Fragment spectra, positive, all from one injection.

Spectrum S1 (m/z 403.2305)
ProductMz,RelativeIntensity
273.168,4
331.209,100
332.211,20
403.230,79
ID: Likely formula C18H36O8 ([M+Na]+, ion C18H36NaO8+). Retention time: 298 s.
Ranked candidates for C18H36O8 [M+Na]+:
CC(O)COC(C)COC(C)COC(C)COC(C)COCCC(=O)O: 0.30
CCC(C)COCCOCCOCCOCCOCCOCCC(=O)O: 0.12
CC(O)COC(C)COC(C)COC(C)COC(C)COC(C)C(=O)O (in silico): 0.03
not listed: 0.55

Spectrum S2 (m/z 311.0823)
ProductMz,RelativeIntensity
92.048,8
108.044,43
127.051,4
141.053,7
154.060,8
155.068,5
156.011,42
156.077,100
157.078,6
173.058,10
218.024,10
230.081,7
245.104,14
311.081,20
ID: Fragments: 245.104 C12H13N4O2+, 156.077 C6H10N3O2+, 156.011 C6H6NO2S+, 108.044 C6H6NO+. Likely Sulfadimethoxine, COc1cc(NS(=O)(=O)c2ccc(N)cc2)nc(OC)n1 (C12H14N4O4S, [M+H]+). Class: Benzene and substituted derivatives. Retention time: 284 s.
Ranked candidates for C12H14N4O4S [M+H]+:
Sulfadimethoxine, COc1cc(NS(=O)(=O)c2ccc(N)cc2)nc(OC)n1: 0.78
sulphamoprine, COc1cc(OC)nc(NS(=O)(=O)c2ccc(N)cc2)n1: 0.09
Sulfadoxine, COc1ncnc(NS(=O)(=O)c2ccc(N)cc2)c1OC: 0.05
not listed: 0.08

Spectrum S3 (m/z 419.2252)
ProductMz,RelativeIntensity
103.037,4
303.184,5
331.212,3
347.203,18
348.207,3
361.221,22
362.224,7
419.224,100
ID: [M+Na]+ of C18H36O9; best candidate, uncertain: CCCCOCCOCCOCCOCCOCCOCCOCC(=O)O. Class: Carboxylic acids and derivatives. Retention time: 265 s.
Ranked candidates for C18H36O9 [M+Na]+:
CCCCOCCOCCOCCOCCOCCOCCOCC(=O)O: 0.67
not listed: 0.33

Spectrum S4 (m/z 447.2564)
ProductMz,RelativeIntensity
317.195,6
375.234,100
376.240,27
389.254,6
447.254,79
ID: Likely formula C20H40O9 ([M+Na]+, ion C20H40NaO9+). This scan alone may not settle the call. Retention time: 302 s.
Ranked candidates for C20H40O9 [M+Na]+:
CC(O)COC(C)COC(C)COC(C)COC(C)COC(C)COCC(=O)O (in silico): 0.12
CC(CO)OCC(C)OCC(C)OCC(C)OCC(C)OCC(C)OCC(=O)O (in silico): 0.04
not listed: 0.84

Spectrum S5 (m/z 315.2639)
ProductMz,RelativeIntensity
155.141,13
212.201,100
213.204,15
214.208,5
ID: Assigned ions: 212.201 C13H26NO+, 155.141 C10H19O+. [M+H]+ of C17H34N2O3; best candidate, uncertain: 2-[3-(decanoylamino)propyl-dimethylazaniumyl]acetate, CCCCCCCCCC(=O)NCCC[N+](C)(C)CC(=O)[O-]. Retention time: 324 s.
Ranked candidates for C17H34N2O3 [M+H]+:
2-[3-(decanoylamino)propyl-dimethylazaniumyl]acetate, CCCCCCCCCC(=O)NCCC[N+](C)(C)CC(=O)[O-]: 0.53
not listed: 0.47

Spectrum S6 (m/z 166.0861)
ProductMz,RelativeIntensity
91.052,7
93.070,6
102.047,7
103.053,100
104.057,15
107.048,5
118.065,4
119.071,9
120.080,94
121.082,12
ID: Neutral losses: CH2O2 to 120.080. [M+H]+ of C9H11NO2; best candidate, uncertain: Phenylalanine, NC(Cc1ccccc1)C(=O)O. Retention time: 54 s.
Ranked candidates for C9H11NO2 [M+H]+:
Phenylalanine, NC(Cc1ccccc1)C(=O)O: 0.67
not listed: 0.33

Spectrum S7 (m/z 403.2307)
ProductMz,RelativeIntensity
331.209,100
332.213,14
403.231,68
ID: Likely formula C18H36O8 ([M+Na]+, ion C18H36NaO8+). Retention time: 296 s.
Ranked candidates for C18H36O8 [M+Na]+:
CC(O)COC(C)COC(C)COC(C)COC(C)COCCC(=O)O: 0.30
CCC(C)COCCOCCOCCOCCOCCOCCC(=O)O: 0.12
CC(O)COC(C)COC(C)COC(C)COC(C)COC(C)C(=O)O (in silico): 0.03
not listed: 0.55

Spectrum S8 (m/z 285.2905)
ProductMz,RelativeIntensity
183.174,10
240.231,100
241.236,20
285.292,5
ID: Neutral losses: C2H7N to 240.231. Assigned ions: 240.231 C15H30NO+, 183.174 C12H23O+. [M+H]+ of C17H36N2O; probably N-[3-(Dimethylamino)propyl]dodecanamide, CCCCCCCCCCCC(=O)NCCCN(C)C or a near isomer. Class: Fatty Acyls. Retention time: 375 s.
Ranked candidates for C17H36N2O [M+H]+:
N-[3-(Dimethylamino)propyl]dodecanamide, CCCCCCCCCCCC(=O)NCCCN(C)C: 0.90
not listed: 0.10

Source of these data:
Study organism: Homo sapiens
Mass spectrometer: maXis
This injection: health: no asthma; material: child mattress dust
Title: Mattress Dust
Keywords: asthma
